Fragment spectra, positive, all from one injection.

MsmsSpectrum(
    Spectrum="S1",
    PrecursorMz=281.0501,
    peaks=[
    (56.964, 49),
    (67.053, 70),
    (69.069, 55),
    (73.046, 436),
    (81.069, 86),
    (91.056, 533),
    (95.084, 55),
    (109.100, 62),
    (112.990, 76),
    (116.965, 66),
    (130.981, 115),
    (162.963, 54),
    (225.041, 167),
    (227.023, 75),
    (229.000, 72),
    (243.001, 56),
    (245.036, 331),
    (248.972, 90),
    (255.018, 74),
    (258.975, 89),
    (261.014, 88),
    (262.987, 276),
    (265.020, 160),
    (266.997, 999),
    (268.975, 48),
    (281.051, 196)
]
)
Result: Likely siloxane background ion. Eluted at 140 s.

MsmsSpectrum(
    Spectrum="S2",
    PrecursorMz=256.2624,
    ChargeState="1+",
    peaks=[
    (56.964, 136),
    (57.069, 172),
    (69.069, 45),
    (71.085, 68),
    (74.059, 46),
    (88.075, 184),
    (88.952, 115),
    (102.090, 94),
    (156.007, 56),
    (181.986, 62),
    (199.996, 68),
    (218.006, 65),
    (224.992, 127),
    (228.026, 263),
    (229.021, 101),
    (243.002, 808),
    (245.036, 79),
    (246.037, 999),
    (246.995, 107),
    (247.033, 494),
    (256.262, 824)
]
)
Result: The ion is C16H34NO+. This scan alone may not settle the call. Some main peaks are unassigned, so the spectrum may be mixed. Eluted at 140 s.

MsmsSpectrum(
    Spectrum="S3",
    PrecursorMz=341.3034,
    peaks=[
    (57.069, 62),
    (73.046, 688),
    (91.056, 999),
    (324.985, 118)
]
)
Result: The ion is C21H41O3+. This scan alone may not settle the call. Some main peaks are unassigned, so the spectrum may be mixed. Eluted at 141 s.

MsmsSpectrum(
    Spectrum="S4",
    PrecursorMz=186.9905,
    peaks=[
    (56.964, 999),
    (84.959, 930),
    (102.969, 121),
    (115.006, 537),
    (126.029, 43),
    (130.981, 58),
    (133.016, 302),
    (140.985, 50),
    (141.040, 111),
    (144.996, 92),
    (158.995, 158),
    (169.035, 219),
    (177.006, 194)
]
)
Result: Likely metal adduct ion. Eluted at 142 s.

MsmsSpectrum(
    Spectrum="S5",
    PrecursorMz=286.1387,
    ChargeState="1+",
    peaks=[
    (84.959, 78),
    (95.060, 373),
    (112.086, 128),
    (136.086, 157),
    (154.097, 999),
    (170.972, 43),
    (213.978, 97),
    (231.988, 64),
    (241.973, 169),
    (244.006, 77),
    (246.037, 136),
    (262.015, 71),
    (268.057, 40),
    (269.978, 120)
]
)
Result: Likely formula C12H19N3O5 ([M+H]+, ion C12H20N3O5+). This scan alone may not settle the call. Eluted at 142 s.
Ranked candidates for C12H19N3O5 [M+H]+: CC(=O)NCCc1cn(C2OC(CO)C(O)C2O)cn1 (in silico) 0.18 | not listed 0.82
Fragment ions: m/z 154.097 C7H12N3O+ | m/z 136.086 C7H10N3+ | m/z 112.086 C5H10N3+ | m/z 95.060 C5H7N2+

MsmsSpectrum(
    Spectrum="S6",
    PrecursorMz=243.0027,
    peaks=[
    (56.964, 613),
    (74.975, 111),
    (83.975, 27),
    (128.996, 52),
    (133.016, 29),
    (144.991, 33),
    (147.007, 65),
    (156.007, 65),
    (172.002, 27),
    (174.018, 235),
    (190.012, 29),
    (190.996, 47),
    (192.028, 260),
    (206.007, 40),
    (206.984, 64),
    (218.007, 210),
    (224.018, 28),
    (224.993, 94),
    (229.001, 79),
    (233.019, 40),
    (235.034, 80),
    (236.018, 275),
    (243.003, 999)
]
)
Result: Likely calcium adduct ion: CaC5H7N4O5+. Eluted at 142 s.

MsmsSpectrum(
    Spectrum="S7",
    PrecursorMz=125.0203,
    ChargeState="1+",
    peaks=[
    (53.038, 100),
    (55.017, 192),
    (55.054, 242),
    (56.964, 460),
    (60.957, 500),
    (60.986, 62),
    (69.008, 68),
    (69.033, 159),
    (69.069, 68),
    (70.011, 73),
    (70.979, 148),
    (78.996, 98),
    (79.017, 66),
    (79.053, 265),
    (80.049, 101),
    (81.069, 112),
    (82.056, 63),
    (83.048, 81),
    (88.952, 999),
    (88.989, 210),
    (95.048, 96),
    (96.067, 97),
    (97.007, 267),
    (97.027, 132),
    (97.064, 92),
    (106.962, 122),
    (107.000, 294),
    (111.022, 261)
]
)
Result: Best ion formula, uncertain: C4H6NaO3+. Some main peaks are unassigned, so the spectrum may be mixed. Eluted at 143 s.

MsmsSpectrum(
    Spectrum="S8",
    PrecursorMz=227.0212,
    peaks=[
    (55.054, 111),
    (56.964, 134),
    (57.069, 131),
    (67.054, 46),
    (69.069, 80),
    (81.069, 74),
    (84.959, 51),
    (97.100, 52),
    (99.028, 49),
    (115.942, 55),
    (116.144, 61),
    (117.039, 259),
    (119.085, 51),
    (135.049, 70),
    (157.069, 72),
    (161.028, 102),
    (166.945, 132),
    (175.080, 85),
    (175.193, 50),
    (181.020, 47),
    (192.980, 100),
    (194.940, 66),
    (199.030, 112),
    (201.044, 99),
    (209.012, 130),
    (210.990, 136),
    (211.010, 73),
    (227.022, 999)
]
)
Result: Low-mass fragments fit 69.069 C5H9+, 67.054 C5H7+, 57.069 C4H9+, 55.054 C4H7+. No formula scored well. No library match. Eluted at 143 s.

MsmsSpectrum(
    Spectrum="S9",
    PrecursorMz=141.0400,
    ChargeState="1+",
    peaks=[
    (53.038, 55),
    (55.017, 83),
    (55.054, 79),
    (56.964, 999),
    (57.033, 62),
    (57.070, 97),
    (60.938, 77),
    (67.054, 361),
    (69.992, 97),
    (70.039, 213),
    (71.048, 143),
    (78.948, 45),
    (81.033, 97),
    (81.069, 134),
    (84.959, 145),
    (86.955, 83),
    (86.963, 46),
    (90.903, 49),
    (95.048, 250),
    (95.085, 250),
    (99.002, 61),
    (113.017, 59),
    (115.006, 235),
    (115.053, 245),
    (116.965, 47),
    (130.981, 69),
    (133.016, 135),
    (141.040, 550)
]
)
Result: The ion is C4H5N4O2+. This scan alone may not settle the call. Some main peaks are unassigned, so the spectrum may be mixed. Eluted at 144 s.

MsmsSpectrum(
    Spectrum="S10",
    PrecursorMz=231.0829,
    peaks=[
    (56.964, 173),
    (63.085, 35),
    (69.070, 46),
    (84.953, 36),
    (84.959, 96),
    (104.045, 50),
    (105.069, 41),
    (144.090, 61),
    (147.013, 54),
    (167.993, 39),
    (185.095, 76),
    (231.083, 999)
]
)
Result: Low-mass fragments fit 105.069 C8H9+, 69.070 C5H9+. No formula scored well. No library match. Eluted at 144 s.

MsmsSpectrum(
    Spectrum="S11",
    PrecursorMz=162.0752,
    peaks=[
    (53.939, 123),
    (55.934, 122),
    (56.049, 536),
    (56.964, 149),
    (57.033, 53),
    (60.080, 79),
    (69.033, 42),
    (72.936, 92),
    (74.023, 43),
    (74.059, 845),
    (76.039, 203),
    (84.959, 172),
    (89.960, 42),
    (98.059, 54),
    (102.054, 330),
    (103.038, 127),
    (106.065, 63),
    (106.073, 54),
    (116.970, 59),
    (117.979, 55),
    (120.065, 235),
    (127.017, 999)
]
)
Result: Likely formula C6H11NO4 ([M+H]+, ion C6H12NO4+). Likely class: Carboxylic acids and derivatives. Eluted at 145 s.
Ranked candidates for C6H11NO4 [M+H]+: N-acetyl-threonine, CC(=O)NC(C(=O)O)C(C)O 0.10 | not listed 0.90
Fragment ions: m/z 120.065 C4H10NO3+ (loss of C2H2O) | m/z 103.038 C4H7O3+ (loss of C2H5NO) | m/z 102.054 C4H8NO2+ (loss of C2H4O2) | m/z 98.059 C5H8NO+ (loss of CH2O2 + H2O) | m/z 76.039 C2H6NO2+ (loss of C4H6O2) | m/z 74.059 C3H8NO+ (loss of C3H4O3) | m/z 74.023 C2H4NO2+ (loss of C4H8O2) | m/z 69.033 C4H5O+ (loss of C2H7NO3) | m/z 60.080 C3H10N+ | m/z 57.033 C3H5O+ | m/z 56.049 C3H6N+

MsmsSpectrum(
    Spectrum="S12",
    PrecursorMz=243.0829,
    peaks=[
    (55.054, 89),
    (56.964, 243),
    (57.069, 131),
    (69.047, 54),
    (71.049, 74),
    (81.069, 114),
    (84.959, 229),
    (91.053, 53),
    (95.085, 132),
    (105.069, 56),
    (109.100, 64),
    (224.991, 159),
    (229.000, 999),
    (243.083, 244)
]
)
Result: Low-mass fragments fit 105.069 C8H9+, 91.053 C7H7+, 81.069 C6H9+, 71.049 C4H7O+, 57.069 C4H9+, 55.054 C4H7+. No formula scored well. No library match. Eluted at 146 s.

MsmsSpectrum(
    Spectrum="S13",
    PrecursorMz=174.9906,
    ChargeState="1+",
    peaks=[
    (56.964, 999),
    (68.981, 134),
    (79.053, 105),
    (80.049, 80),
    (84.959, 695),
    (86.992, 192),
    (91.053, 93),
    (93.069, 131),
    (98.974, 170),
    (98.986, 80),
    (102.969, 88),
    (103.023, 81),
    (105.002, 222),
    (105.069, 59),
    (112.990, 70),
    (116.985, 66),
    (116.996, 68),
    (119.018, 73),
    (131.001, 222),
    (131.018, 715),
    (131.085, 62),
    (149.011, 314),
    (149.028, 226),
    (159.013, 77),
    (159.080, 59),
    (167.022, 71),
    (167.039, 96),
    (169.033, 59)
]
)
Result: Likely metal adduct ion. Eluted at 146 s.

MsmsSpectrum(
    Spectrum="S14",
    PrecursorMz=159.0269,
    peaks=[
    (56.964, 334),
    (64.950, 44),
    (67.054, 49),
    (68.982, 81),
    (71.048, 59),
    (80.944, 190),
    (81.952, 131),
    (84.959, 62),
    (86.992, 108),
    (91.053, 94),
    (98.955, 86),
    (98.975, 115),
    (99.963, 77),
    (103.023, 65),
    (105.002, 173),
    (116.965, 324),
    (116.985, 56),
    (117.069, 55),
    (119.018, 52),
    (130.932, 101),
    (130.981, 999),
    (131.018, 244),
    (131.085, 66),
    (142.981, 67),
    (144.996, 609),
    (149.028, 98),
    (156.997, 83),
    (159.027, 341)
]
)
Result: Best ion formula, uncertain: C5H4N4NaO+. Another ion of the same compound would help confirm this. Some main peaks are unassigned, so the spectrum may be mixed. Eluted at 147 s.

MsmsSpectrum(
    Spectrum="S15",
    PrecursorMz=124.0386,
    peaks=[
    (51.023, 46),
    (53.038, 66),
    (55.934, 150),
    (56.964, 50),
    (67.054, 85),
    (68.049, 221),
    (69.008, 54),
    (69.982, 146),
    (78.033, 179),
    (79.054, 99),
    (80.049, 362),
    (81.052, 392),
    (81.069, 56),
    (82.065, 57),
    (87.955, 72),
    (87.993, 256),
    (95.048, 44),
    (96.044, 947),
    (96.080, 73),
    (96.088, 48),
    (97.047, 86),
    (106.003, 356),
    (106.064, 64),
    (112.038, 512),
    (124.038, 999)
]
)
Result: Likely formula C6H5NO2 ([M+H]+, ion C6H6NO2+). Eluted at 147 s.
Fragment ions: m/z 124.038 C6H6NO2+ precursor | m/z 96.044 C5H6NO+ (loss of CO) | m/z 80.049 C5H6N+ (loss of CO2) | m/z 78.033 C5H4N+ (loss of CH2O2) | m/z 68.049 C4H6N+ (loss of C2O2) | m/z 53.038 C4H5+ (loss of C2HNO2) | m/z 51.023 C4H3+ (loss of C2H3NO2)

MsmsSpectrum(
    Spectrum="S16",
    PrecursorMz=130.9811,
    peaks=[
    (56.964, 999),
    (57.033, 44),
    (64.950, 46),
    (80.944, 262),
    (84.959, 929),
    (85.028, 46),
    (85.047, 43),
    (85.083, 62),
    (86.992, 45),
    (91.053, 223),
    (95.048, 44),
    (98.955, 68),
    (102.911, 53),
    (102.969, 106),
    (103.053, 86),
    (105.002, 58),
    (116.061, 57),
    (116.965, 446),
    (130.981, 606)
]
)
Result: No formula scored well. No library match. Eluted at 147 s.

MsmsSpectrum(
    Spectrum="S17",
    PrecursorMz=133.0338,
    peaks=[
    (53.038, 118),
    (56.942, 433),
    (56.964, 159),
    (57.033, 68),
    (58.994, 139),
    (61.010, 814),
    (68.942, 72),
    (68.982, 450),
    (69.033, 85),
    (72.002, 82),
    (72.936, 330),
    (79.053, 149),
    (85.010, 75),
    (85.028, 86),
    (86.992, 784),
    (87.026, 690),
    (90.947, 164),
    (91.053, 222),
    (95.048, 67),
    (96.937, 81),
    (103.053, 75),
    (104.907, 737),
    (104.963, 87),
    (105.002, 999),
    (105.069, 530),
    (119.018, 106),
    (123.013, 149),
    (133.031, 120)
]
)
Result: Likely magnesium adduct ion: MgC3H9O4+. Eluted at 147 s.

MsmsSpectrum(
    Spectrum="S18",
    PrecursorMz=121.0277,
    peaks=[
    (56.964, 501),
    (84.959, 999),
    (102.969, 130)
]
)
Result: Likely calcium adduct ion: CaCH9N2O2+. Eluted at 147 s.

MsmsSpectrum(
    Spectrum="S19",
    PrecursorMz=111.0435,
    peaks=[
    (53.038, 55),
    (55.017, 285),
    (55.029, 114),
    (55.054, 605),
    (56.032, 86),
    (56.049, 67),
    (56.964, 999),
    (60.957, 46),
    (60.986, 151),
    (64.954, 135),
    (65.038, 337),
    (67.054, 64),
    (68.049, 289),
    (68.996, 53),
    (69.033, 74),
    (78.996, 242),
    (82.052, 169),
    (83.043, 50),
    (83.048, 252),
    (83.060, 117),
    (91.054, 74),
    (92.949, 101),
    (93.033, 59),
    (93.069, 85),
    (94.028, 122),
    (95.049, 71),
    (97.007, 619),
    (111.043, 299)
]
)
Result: Likely formula C6H6O2 ([M+H]+, ion C6H7O2+). Some main peaks are unassigned, so the spectrum may be mixed. Eluted at 147 s.

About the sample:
Organism or sample type: Homo sapiens
Instrument: Orbitrap Fusion Lumos
Sample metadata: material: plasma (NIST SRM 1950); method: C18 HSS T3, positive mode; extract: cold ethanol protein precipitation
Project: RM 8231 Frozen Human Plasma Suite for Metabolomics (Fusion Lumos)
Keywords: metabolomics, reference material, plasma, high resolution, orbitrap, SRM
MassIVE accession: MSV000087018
